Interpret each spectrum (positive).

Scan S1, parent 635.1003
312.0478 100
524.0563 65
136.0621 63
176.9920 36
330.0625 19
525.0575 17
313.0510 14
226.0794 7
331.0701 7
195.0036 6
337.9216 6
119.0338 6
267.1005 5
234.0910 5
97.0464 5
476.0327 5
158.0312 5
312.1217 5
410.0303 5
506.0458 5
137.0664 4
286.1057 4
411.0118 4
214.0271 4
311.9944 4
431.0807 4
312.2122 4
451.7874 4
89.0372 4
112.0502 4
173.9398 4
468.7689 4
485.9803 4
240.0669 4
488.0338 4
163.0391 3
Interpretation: Ion formula probably C19H25N8O13P2+. (p = 0.53). RT 150 s.
Peak assignments: 119.0338 C4H7O4+; 136.0621 C5H6N5+

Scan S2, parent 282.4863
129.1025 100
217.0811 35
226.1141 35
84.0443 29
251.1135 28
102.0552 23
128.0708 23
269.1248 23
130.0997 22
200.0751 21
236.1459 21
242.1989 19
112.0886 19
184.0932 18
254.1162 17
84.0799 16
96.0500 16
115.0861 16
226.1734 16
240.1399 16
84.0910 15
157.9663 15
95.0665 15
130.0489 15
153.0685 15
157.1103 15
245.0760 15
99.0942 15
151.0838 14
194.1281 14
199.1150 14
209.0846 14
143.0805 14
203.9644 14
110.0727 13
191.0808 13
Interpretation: Formula: undetermined. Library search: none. RT 171 s.

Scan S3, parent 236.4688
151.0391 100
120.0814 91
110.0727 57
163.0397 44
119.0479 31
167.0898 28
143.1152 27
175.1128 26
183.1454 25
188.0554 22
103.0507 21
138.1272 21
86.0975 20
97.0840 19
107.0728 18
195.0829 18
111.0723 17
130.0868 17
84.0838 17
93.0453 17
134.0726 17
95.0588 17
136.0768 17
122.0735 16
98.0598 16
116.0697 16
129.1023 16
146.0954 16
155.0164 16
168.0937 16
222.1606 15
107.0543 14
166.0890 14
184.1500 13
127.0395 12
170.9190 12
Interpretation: Formula: undetermined. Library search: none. RT 182 s.

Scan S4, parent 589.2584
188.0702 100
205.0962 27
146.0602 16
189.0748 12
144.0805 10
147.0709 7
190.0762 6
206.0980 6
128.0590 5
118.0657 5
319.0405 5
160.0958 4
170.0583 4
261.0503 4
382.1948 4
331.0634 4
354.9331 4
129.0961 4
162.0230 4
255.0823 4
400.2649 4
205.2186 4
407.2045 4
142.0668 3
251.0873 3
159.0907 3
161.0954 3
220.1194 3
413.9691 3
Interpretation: By mass alone: 144.0805 C10H10N+, 118.0657 C8H8N+. Formula: undetermined. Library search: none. RT 195 s.

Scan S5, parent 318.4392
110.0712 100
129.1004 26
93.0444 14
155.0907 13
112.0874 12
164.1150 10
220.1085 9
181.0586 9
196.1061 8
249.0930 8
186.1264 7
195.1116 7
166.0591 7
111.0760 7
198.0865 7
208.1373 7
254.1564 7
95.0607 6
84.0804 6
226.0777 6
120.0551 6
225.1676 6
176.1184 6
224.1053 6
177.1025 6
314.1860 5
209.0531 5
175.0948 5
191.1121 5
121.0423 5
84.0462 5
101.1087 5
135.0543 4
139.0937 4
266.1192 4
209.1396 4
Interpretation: By mass alone: 95.0607 C5H7N2+, 93.0444 C5H5N2+, 84.0804 C5H10N+. Formula: undetermined. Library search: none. RT 204 s.

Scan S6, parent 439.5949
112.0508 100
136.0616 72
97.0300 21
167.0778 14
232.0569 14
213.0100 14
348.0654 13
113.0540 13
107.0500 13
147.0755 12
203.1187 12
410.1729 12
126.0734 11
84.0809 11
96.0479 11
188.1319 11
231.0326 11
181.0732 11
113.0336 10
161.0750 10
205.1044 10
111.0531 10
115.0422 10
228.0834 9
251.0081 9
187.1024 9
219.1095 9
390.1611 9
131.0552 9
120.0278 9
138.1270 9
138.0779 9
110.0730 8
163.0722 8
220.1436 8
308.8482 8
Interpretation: By mass alone: 147.0755 C5H11N2O3+, 113.0336 C4H5N2O2+, 107.0500 C7H7O+, 84.0809 C5H10N+. Formula: undetermined. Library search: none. RT 211 s.

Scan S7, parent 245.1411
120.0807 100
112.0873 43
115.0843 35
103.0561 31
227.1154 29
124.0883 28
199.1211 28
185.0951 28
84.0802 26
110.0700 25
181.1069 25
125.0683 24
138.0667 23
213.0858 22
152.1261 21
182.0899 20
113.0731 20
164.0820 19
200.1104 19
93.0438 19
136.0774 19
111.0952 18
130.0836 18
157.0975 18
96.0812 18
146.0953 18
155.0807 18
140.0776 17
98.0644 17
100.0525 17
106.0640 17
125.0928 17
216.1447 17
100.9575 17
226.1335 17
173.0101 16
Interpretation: By mass alone: 96.0812 C6H10N+, 84.0802 C5H10N+. Possible markers: 84.0802 (lysine or pipecolate immonium). Formula: undetermined. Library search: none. RT 212 s.

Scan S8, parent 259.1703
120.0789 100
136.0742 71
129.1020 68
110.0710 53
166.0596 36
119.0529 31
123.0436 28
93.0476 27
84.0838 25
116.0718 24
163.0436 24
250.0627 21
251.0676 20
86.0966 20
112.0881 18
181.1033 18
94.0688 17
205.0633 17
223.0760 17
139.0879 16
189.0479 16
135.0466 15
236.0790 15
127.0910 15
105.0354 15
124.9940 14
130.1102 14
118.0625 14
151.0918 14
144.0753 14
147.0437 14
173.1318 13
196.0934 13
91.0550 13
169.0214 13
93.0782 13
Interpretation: By mass alone: 110.0710 C5H8N3+, 91.0550 C7H7+, 86.0966 C5H12N+. Possible markers: 110.0710 (histidine immonium), 86.0966 (leucine or isoleucine immonium). Formula: undetermined. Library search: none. RT 227 s.

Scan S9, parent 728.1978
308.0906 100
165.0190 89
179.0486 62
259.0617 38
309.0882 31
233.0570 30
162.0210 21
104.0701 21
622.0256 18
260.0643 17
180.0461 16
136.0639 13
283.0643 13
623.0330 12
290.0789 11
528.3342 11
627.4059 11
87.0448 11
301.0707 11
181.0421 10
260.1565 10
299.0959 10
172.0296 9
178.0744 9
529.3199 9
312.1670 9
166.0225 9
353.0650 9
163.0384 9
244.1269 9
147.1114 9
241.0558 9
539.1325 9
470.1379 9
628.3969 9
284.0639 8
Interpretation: Ion C30H38N3O16S+, likely [M+H]+ of C30H37N3O16S; structure open. (p = 0.73). RT 234 s.
Peak assignments: 87.0448 C4H7O2+; 104.0701 C4H10NO2+; 136.0639 C7H8N2O+•; 163.0384 C9H7O3+; 165.0190 C8H5O4+; 181.0421 C8H9N2OS+; 233.0570 C11H9N2O4+; 241.0558 C7H13O9+; 259.0617 C14H11O5+; 283.0643 C13H15O5S+; 309.0882 C17H13N2O4+; 312.1670 C12H26NO8+

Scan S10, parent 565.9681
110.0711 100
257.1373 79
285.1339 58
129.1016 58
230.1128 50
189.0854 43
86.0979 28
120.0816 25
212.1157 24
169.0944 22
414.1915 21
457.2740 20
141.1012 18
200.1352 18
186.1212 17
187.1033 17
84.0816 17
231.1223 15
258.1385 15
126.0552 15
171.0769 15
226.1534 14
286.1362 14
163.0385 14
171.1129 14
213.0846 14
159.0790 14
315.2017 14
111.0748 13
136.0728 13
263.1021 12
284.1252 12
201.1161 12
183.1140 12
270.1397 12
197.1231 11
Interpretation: By mass alone: 84.0816 C5H10N+. Possible markers: 84.0816 (lysine or pipecolate immonium). Formula: undetermined. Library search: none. RT 261 s.

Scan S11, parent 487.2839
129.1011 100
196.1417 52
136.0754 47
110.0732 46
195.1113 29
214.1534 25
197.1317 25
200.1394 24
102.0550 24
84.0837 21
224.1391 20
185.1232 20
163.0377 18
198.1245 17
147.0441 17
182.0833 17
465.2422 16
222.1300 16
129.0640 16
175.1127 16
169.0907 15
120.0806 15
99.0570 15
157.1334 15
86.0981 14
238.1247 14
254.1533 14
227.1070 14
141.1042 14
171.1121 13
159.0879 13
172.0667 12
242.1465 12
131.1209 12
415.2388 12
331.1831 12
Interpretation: By mass alone: 102.0550 C4H8NO2+. Formula: undetermined. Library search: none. RT 261 s.

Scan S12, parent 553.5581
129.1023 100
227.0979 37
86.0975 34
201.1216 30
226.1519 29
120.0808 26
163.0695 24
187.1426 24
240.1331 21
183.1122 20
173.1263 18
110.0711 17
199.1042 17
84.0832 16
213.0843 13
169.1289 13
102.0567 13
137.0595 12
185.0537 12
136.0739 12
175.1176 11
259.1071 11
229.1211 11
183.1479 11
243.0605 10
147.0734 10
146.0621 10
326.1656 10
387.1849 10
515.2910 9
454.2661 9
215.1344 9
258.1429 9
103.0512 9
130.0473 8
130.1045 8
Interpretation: By mass alone: 86.0975 C5H12N+. Possible markers: 86.0975 (leucine or isoleucine immonium). Formula: undetermined. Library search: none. RT 272 s.

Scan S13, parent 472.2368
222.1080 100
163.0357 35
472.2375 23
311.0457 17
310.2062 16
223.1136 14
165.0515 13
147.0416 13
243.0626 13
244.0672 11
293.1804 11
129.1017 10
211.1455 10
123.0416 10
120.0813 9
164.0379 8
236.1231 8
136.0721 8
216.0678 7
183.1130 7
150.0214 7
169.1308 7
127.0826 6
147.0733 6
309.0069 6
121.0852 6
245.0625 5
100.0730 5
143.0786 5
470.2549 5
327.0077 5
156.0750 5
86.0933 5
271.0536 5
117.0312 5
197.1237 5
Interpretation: By mass alone: 121.0852 C5H13O3+. Formula: undetermined. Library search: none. RT 274 s.

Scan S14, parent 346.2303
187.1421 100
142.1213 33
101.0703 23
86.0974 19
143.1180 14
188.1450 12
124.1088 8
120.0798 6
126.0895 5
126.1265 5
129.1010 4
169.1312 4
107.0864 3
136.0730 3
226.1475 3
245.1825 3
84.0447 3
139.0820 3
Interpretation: By mass alone: 101.0703 C4H9N2O+, 86.0974 C5H12N+. Possible markers: 86.0974 (leucine or isoleucine immonium). Formula: undetermined. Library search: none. RT 275 s.

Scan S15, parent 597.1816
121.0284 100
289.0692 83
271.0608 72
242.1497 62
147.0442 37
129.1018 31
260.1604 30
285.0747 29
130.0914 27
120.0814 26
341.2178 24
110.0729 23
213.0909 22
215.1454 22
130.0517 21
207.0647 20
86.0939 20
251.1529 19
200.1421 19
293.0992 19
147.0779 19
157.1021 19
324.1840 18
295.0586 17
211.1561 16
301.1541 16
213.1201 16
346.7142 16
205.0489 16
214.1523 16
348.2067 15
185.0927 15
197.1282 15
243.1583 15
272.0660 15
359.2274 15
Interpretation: By mass alone: 157.1021 C12H13+. Formula: undetermined. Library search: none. RT 279 s.

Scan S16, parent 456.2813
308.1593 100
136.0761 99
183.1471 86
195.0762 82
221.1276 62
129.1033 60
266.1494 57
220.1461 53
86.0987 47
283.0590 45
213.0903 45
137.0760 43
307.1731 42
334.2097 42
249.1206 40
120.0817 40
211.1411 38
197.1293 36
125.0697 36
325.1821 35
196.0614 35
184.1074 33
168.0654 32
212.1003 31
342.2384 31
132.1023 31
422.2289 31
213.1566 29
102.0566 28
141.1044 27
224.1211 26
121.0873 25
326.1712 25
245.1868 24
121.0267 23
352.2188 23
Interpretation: Ion C21H38N5O6+, likely [M+H]+ of C21H37N5O6; structure open. This scan alone may not settle the call. (p = 0.91). RT 291 s.
Chance of each structure for C21H37N5O6 [M+H]+: CC(C)CC(NC(=O)C(CC(C)C)NC(=O)C1CCCN1C(=O)C(N)CC(N)=O)C(=O)O (in silico) 6%; CCC(C)C(NC(=O)C(CC(C)C)NC(=O)C1CCCN1C(=O)C(N)CC(N)=O)C(=O)O (in silico) 4%; CCC(C)C(NC(=O)C1CCCN1C(=O)C(N)CC(N)=O)C(=O)NC(CC(C)C)C(=O)O (in silico) 3%; not listed 87%
Peak assignments: 121.0267 C5H3N3O+•; 132.1023 C6H14NO2+; 136.0761 C8H10NO+; 168.0654 C8H10NO3+; 184.1074 C8H14N3O2+; 195.0762 C9H11N2O3+; 197.1293 C10H17N2O2+; 211.1411 C6H19N4O4+; 213.0903 C14H13O2+; 224.1211 C16H16O+•; 245.1868 C12H25N2O3+; 249.1206 C8H17N4O5+; 266.1494 C13H20N3O3+ loss of C8H18N2O3; 308.1593 C15H22N3O4+ loss of C6H16N2O2; 326.1712 C15H24N3O5+ loss of C6H14N2O; 334.2097 C13H28N5O5+ loss of C8H10O; 342.2384 C17H32N3O4+ loss of C4H6N2O2; 352.2188 C13H30N5O6+ loss of C8H8

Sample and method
Organism: Solanum tuberosum
Acquired on: maXis Impact
Preparation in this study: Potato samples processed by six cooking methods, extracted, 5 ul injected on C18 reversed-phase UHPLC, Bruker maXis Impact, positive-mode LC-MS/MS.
Sample metadata: flesh color: Red; material: potato tuber; treatment: Microwaved; strain: All Red; method: C18 reversed-phase, positive polarity, maXis Impact
Study: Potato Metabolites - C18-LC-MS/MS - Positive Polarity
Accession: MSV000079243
